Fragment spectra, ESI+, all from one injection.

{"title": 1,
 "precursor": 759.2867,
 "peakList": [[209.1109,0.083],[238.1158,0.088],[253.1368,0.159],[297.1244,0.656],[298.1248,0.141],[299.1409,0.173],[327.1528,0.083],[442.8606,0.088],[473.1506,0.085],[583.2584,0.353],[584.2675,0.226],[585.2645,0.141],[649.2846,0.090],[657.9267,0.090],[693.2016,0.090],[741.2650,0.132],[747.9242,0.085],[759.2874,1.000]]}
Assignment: C39H43N4O12+; most likely C39H42N4O12 as [M+H]+. No structure assigned. Likely class: Tetrapyrroles and derivatives. This scan alone may not settle the call. Eluted at 255 s.
Fragment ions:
759.2874 C39H43N4O12+ precursor
584.2675 C35H38NO7+ (loss of C4H5N3O5)
253.1368 C9H21N2O6+

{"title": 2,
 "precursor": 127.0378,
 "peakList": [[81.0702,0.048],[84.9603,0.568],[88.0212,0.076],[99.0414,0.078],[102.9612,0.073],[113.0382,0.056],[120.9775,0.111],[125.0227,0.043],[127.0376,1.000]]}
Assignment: Tentative composition C6H7O3+. This scan alone may not settle the call. Eluted at 54 s.

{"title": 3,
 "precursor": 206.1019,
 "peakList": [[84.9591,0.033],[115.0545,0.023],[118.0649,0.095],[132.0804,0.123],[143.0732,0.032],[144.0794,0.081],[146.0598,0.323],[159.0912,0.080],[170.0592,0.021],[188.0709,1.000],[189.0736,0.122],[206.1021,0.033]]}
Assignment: Unassigned. Eluted at 55 s.

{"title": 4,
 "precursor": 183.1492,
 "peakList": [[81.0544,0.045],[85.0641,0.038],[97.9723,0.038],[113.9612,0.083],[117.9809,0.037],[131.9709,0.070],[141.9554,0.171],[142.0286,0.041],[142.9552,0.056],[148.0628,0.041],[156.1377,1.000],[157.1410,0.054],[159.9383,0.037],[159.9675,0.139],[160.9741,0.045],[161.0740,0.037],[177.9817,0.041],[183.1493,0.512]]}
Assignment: C10H19N2O+; most likely C10H18N2O as [M+H]+. No structure assigned. This scan alone may not settle the call. Eluted at 181 s.
Fragment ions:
183.1493 C10H19N2O+ precursor
156.1377 C9H18NO+ (loss of HCN)

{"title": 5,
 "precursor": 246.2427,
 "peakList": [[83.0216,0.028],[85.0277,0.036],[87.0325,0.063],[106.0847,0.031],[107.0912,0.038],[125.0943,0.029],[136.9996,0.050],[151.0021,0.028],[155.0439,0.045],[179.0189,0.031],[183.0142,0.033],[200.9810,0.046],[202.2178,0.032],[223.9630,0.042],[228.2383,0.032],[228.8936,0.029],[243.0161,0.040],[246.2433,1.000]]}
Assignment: Tentative composition C14H32NO2+. This scan alone may not settle the call. Eluted at 235 s.

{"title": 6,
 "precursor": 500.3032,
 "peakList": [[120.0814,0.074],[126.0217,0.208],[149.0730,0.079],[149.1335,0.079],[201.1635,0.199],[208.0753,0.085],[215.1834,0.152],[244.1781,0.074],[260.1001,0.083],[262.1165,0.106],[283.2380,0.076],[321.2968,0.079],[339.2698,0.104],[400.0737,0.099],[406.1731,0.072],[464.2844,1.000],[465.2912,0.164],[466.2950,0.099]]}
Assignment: [M+H]+ of C26H45NO6S; a weak lead is Taurochenodeoxycholic acid, CC(CCC(=O)NCCS(=O)(=O)O)C1CCC2C3C(O)CC4CC(O)CCC4(C)C3CCC12C or something close to it. Eluted at 249 s.
Candidates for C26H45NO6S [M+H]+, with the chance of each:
Taurodeoxycholic acid, CC(CCC(=O)NCCS(=O)(=O)O)C1CCC2C3CCC4CC(O)CCC4(C)C3CC(O)C12C: 0.20
Taurochenodeoxycholic acid, CC(CCC(=O)NCCS(=O)(=O)O)C1CCC2C3C(O)CC4CC(O)CCC4(C)C3CCC12C: 0.04
CC(CCC(=O)NCCS(=O)(=O)O)C1CCC2C1C(C)CC1C2C(O)CC2CC(O)CCC21C: 0.04
CC(CCC(=O)NCCS(=O)(=O)O)C1CCC2C3C(O)CC4C(O)CCCC4(C)C3CCC12C: 0.03
other: 0.69
Fragment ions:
464.2844 C26H42NO4S+ (loss of 2 H2O)
215.1834 C13H27S+
208.0753 C14H10NO+
201.1635 C15H21+
149.1335 C11H17+
126.0217 C2H8NO3S+
120.0814 C8H10N+

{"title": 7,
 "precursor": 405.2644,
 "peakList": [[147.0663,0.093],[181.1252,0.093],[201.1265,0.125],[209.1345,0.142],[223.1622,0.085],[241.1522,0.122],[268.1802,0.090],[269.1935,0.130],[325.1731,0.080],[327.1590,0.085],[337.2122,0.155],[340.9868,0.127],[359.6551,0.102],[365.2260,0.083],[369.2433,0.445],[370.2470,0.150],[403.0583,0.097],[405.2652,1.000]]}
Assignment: Tentative composition C24H37O5+. Eluted at 245 s.

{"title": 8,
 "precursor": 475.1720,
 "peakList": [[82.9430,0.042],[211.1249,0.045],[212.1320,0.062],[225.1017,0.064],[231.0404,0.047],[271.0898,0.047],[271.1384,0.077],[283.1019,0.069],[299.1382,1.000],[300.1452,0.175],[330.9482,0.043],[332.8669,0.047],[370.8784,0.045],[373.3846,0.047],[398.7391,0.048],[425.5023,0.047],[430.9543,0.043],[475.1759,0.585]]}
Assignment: Tentative formulas, best first: C23H27N2O9+ (61% of fragment height). Neutral losses: C6H8O6 to 299.1382. Eluted at 202 s.

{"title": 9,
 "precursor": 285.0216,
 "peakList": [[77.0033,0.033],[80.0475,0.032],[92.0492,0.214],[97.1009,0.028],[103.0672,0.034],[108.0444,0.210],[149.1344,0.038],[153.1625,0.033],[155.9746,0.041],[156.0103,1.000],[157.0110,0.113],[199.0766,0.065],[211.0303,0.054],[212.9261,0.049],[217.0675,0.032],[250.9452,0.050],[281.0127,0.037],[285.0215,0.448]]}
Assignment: [M+H]+ of C10H9ClN4O2S, probably Sulfachloropyridazine, Nc1ccc(S(=O)(=O)Nc2ccc(Cl)nn2)cc1. Likely class: Benzene and substituted derivatives. This scan alone may not settle the call. Eluted at 153 s.
Candidates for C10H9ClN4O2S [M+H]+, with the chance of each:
Sulfachloropyridazine, Nc1ccc(S(=O)(=O)Nc2ccc(Cl)nn2)cc1: 0.77
Sulfaclozine, Nc1ccc(S(=O)(=O)Nc2cncc(Cl)n2)cc1: 0.10
other: 0.13
Fragment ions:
285.0215 C10H10ClN4O2S+ precursor
211.0303 C7H7N4O2S+ (loss of C3H3Cl)
108.0444 C6H6NO+ (loss of C4H4ClN3OS)
92.0492 C6H6N+ (*c1ccc(N)cc1)

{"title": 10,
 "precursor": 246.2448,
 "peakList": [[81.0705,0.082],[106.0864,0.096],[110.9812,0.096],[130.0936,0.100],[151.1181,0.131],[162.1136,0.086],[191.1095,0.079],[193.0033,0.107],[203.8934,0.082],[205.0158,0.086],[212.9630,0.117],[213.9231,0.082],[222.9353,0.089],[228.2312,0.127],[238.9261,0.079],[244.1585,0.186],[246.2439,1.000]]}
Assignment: The ion is C14H32NO2+. This scan alone may not settle the call. Eluted at 235 s.

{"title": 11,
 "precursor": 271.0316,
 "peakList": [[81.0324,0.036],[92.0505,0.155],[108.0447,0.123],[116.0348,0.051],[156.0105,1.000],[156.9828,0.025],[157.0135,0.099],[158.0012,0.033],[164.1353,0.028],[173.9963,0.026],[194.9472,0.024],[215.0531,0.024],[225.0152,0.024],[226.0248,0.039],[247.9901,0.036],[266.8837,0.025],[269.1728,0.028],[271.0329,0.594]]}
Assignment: [M+H]+ of C9H10N4O2S2, probably sulfamethizole, Cc1nnc(NS(=O)(=O)c2ccc(N)cc2)s1. Likely class: Benzene and substituted derivatives. Eluted at 131 s.
Candidates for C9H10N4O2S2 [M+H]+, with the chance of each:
sulfamethizole, Cc1nnc(NS(=O)(=O)c2ccc(N)cc2)s1: 0.89
other: 0.11
Fragment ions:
271.0329 C9H11N4O2S2+ precursor
156.0105 C6H6NO2S+ (*S(=O)(=O)c1ccc(N)cc1)
108.0447 C6H6NO+ (loss of C3H5N3OS2)
92.0505 C6H6N+ (*c1ccc(N)cc1)

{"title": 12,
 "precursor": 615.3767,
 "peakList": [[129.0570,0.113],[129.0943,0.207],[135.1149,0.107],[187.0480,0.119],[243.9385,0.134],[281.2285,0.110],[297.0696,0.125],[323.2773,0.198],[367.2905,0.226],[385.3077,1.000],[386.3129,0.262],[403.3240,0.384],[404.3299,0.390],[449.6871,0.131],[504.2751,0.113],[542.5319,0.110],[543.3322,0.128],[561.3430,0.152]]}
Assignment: The ion is C32H55O11+. Eluted at 247 s.

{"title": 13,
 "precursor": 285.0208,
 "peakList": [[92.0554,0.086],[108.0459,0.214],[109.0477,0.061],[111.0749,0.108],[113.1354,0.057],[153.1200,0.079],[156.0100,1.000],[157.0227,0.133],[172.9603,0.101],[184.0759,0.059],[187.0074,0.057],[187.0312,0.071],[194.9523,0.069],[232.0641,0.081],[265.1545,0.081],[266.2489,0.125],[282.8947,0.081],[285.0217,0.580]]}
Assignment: [M+H]+ of C10H9ClN4O2S; best candidate, uncertain: Sulfachloropyridazine, Nc1ccc(S(=O)(=O)Nc2ccc(Cl)nn2)cc1. Likely class: Benzene and substituted derivatives. Eluted at 151 s.
Candidates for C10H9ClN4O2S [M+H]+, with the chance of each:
Sulfachloropyridazine, Nc1ccc(S(=O)(=O)Nc2ccc(Cl)nn2)cc1: 0.58
Sulfaclozine, Nc1ccc(S(=O)(=O)Nc2cncc(Cl)n2)cc1: 0.32
other: 0.10
Fragment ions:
285.0217 C10H10ClN4O2S+ precursor
187.0312 C10H7N2S+ (loss of H3ClN2O2)

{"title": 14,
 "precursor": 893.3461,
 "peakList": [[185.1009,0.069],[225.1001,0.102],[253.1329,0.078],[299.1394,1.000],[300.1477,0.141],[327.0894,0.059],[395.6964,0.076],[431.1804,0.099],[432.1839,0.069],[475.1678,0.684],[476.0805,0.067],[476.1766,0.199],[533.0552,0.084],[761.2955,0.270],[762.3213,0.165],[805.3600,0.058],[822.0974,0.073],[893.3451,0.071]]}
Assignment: C44H53N4O16+; most likely C44H52N4O16 as [M+H]+. No structure assigned. This scan alone may not settle the call. Eluted at 256 s.
Fragment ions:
893.3451 C44H53N4O16+ precursor
762.3213 C40H48N3O12+ (loss of C4H5NO4)
300.1477 C20H18N3+
299.1394 C17H19N2O3+
253.1329 C16H17N2O+

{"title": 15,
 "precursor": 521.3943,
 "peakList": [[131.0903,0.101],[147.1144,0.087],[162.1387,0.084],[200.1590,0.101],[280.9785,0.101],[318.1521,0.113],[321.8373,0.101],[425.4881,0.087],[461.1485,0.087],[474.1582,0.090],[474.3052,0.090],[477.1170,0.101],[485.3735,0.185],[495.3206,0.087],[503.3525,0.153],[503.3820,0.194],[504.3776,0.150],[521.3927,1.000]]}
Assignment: Tentative composition C30H53N2O5+. This scan alone may not settle the call. Eluted at 246 s.

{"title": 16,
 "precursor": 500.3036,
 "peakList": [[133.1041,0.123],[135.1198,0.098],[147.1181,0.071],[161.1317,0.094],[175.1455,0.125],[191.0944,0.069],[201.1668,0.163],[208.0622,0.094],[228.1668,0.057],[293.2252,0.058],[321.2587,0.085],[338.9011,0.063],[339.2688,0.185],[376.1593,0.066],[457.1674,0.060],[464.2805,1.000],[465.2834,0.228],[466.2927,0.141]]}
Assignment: Tentative composition C26H46NO6S+. Likely class: Steroids and steroid derivatives. Eluted at 251 s.
Candidates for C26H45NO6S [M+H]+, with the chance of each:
Taurodeoxycholic acid, CC(CCC(=O)NCCS(=O)(=O)O)C1CCC2C3CCC4CC(O)CCC4(C)C3CC(O)C12C: 0.28
CC(CCC(=O)NCCS(=O)(=O)O)C1CCC2C1C(C)CC1C2C(O)CC2CC(O)CCC21C: 0.06
Taurochenodeoxycholic acid, CC(CCC(=O)NCCS(=O)(=O)O)C1CCC2C3C(O)CC4CC(O)CCC4(C)C3CCC12C: 0.04
other: 0.62
Fragment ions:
464.2805 C26H42NO4S+ (loss of 2 H2O)
201.1668 C12H25S+
161.1317 C12H17+
147.1181 C11H15+
133.1041 C7H17S+

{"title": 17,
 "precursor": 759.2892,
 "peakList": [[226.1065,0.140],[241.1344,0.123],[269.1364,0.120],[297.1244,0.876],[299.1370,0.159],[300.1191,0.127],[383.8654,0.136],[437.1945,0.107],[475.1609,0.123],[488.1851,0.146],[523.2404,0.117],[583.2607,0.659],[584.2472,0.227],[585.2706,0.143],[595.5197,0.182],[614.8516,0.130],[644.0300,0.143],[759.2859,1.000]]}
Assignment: C39H43N4O12+; most likely C39H42N4O12 as [M+H]+. No structure assigned. Likely class: Tetrapyrroles and derivatives. This scan alone may not settle the call. Eluted at 253 s.
Fragment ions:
759.2859 C39H43N4O12+ precursor
300.1191 C12H18N3O6+
241.1344 C15H17N2O+
226.1065 C11H16NO4+

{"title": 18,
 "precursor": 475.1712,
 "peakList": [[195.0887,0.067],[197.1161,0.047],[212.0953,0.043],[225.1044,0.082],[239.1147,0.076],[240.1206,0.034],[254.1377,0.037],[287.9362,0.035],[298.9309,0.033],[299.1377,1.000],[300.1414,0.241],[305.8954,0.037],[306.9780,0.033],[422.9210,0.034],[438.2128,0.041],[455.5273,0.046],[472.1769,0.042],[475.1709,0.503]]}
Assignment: Tentative formulas, best first: C23H27N2O9+ (63% of fragment height). Neutral losses: C6H8O6 to 299.1377. Eluted at 207 s.

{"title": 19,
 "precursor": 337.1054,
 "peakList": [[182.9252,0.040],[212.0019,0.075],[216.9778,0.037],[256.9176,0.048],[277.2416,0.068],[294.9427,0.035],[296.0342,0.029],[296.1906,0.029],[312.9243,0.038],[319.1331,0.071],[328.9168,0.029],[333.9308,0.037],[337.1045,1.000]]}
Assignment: Tentative composition C18H18NaO5+. This ion alone may not settle the call. Eluted at 106 s.

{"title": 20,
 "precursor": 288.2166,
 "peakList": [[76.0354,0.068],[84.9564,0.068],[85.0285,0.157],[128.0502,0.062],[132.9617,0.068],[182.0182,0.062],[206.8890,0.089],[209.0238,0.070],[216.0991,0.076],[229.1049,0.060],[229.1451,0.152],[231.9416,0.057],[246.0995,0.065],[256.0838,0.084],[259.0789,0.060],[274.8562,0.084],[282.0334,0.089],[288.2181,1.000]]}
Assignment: The ion is C15H30NO4+. This scan alone may not settle the call. Eluted at 217 s.

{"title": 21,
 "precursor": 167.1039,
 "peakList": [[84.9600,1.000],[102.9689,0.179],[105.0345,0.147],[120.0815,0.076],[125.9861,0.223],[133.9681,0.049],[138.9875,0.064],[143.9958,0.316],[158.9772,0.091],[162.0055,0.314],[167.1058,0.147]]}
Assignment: Reads as inorganic or metal-containing ion. This scan alone may not settle the call. Eluted at 152 s.

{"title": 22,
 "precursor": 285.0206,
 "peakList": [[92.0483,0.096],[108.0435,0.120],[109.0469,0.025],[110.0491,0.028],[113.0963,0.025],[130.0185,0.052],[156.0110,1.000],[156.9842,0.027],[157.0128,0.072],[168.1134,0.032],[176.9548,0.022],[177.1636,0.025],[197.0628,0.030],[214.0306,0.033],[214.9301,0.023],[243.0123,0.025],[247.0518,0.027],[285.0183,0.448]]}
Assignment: [M+H]+ of C10H9ClN4O2S, probably Sulfachloropyridazine, Nc1ccc(S(=O)(=O)Nc2ccc(Cl)nn2)cc1. Likely class: Benzene and substituted derivatives. Eluted at 152 s.
Candidates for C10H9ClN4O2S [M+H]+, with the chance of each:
Sulfachloropyridazine, Nc1ccc(S(=O)(=O)Nc2ccc(Cl)nn2)cc1: 0.88
Sulfaclozine, Nc1ccc(S(=O)(=O)Nc2cncc(Cl)n2)cc1: 0.04
other: 0.08
Fragment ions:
285.0183 C10H10ClN4O2S+ precursor
156.0110 C6H6NO2S+ (*S(=O)(=O)c1ccc(N)cc1)
108.0435 C6H6NO+ (loss of C4H4ClN3OS)
92.0483 C6H6N+ (*c1ccc(N)cc1)

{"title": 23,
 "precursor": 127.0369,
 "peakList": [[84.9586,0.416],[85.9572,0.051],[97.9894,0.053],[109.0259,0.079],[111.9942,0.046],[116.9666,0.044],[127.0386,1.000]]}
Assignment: Reads as inorganic or metal-containing ion. This scan alone may not settle the call. Eluted at 59 s.

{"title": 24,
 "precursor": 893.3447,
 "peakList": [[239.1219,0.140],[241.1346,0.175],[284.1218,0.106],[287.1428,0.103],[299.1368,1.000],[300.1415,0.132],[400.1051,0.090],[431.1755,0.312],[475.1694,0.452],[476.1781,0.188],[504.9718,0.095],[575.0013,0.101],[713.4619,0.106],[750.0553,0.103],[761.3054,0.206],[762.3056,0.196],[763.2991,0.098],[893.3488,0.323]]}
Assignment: C44H53N4O16+; most likely C44H52N4O16 as [M+H]+. No structure assigned. This scan alone may not settle the call. Eluted at 255 s.
Fragment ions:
893.3488 C44H53N4O16+ precursor
761.3054 C39H45N4O12+ (loss of C5H8O4)
241.1346 C15H17N2O+
239.1219 C8H19N2O6+

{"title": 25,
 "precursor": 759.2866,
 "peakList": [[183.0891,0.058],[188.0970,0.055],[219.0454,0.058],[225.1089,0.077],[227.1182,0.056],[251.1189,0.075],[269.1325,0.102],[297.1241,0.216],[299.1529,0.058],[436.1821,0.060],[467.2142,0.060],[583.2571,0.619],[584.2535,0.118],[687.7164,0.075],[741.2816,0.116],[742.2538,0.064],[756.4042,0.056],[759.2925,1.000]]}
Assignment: C39H43N4O12+; most likely C39H42N4O12 as [M+H]+. No structure assigned. Likely class: Tetrapyrroles and derivatives. This scan alone may not settle the call. Eluted at 254 s.
Fragment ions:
759.2925 C39H43N4O12+ precursor
742.2538 C39H40N3O12+ (loss of NH3)
741.2816 C39H41N4O11+ (loss of H2O)
583.2571 C33H35N4O6+ (loss of C6H8O6)
297.1241 C17H17N2O3+
251.1189 C16H15N2O+
227.1182 C14H15N2O+
225.1089 C7H17N2O6+

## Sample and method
Organism or sample type: Homo sapiens
Acquired on: impact
Extract: ethanol-water (9:1)
Method: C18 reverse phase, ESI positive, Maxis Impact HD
Clinical group: healthy
Material: feces
Time: day 0
Dataset: Malawi Legume Study
Keywords: Stool, metabolomics
